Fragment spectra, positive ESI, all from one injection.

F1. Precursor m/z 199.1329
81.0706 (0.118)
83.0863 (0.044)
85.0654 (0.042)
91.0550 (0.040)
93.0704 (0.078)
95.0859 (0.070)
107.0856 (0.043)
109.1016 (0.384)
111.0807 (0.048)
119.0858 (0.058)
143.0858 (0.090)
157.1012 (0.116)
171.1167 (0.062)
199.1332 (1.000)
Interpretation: Ion C11H19O3+, likely [M+H]+ of C11H18O3; structure open. Retention time: 9.9 min.
Annotated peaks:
199.1332 precursor
119.0858 C9H11+ (loss of C2H8O3)
111.0807 C7H11O+ (loss of C4H8O2)
109.1016 C8H13+ (loss of C3H6O3)
107.0856 C8H11+ (loss of C3H8O3)
95.0859 C7H11+ (loss of C4H8O3)
93.0704 C7H9+ (loss of C4H10O3)
91.0550 C7H7+ (loss of C4H12O3)
85.0654 C5H9O+ (loss of C6H10O2)
83.0863 C6H11+ (loss of C5H8O3)
81.0706 C6H9+ (loss of C5H10O3)

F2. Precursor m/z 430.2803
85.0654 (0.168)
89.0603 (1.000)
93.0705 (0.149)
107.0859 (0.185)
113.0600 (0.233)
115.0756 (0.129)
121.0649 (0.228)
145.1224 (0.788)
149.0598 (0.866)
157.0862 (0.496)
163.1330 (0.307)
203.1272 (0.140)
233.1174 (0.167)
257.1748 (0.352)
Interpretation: Ion C22H40NO7+, likely [M+NH4]+ of C22H36O7; structure open. Retention time: 9.7 min.
Annotated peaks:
257.1748 C14H25O4+ (loss of C8H15NO3)
233.1174 C14H17O3+ (loss of C8H23NO4)
163.1330 C8H19O3+
157.0862 C8H13O3+
149.0598 C9H9O2+
145.1224 C8H17O2+
121.0649 C8H9O+
115.0756 C6H11O2+
113.0600 C6H9O2+
107.0859 C8H11+
93.0705 C7H9+
89.0603 C4H9O2+
85.0654 C5H9O+

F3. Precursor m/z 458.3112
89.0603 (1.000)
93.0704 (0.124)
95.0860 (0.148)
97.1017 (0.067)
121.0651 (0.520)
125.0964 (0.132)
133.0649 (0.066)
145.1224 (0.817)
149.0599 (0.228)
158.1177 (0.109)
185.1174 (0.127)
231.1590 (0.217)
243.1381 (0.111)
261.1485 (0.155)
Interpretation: Ion C24H44NO7+, likely [M+NH4]+ of C24H40O7; structure open. Retention time: 10.1 min.
Annotated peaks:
243.1381 C16H19O2+
231.1590 C12H23O4+
185.1174 C10H17O3+
158.1177 C8H16NO2+
149.0599 C9H9O2+
145.1224 C8H17O2+
133.0649 C9H9O+
125.0964 C8H13O+
121.0651 C8H9O+
97.1017 C7H13+
95.0860 C7H11+
93.0704 C7H9+
Ranked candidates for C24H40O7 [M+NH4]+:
CCCCOCCOCCOC(=O)CCCCCCC(O)OCCOc1ccccc1 (in silico), p=0.10
none of these, p=0.90

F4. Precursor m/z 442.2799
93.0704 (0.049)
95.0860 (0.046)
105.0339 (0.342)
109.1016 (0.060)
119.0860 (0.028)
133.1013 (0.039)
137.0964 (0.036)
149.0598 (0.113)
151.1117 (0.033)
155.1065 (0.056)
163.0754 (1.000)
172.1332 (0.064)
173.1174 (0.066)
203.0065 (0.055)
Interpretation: Tentative composition C23H40NO7+. Retention time: 10.1 min.
Annotated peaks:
173.1174 C9H17O3+
172.1332 C9H18NO2+
163.0754 C10H11O2+
155.1065 C9H15O2+
149.0598 C9H9O2+
109.1016 C8H13+
105.0339 C7H5O+
95.0860 C7H11+
93.0704 C7H9+

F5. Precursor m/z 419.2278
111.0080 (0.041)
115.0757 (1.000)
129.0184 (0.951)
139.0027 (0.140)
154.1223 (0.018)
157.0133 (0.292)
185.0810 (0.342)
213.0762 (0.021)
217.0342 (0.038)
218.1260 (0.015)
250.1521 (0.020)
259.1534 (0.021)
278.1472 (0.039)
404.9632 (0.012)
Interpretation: [M+H]+ of C20H34O9; a weak lead is CCCCOC(=O)COC(=O)CC(O)(CC(=O)OCCCC)C(=O)OCCCC or something close to it. Class: Carboxylic acids and derivatives. Retention time: 9.8 min.
Annotated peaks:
185.0810 C9H13O4+
157.0133 C6H5O5+
129.0184 C5H5O4+
115.0757 C6H11O2+
111.0080 C5H3O3+

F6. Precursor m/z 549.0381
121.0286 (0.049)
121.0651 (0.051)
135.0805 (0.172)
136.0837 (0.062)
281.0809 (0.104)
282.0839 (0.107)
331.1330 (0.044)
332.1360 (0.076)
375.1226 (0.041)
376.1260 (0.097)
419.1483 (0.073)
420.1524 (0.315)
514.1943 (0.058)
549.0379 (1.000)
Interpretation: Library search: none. No formula scored well. By mass alone: 121.0651 C8H9O+. Retention time: 9.8 min.

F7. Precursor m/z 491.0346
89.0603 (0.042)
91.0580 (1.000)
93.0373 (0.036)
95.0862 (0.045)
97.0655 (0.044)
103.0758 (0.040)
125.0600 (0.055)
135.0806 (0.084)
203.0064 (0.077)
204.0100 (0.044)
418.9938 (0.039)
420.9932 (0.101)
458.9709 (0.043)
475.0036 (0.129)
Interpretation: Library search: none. No formula scored well. By mass alone: 135.0806 C9H11O+, 125.0600 C7H9O2+. Retention time: 10.1 min.

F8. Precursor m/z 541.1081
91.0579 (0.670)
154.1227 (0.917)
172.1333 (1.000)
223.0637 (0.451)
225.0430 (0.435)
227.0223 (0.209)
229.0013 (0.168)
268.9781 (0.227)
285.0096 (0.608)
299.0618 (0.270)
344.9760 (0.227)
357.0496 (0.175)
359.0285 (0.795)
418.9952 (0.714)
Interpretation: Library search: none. No formula scored well. Retention time: 10.1 min.

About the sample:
Mass spectrometer: Q Exactive
Run type: blank
Data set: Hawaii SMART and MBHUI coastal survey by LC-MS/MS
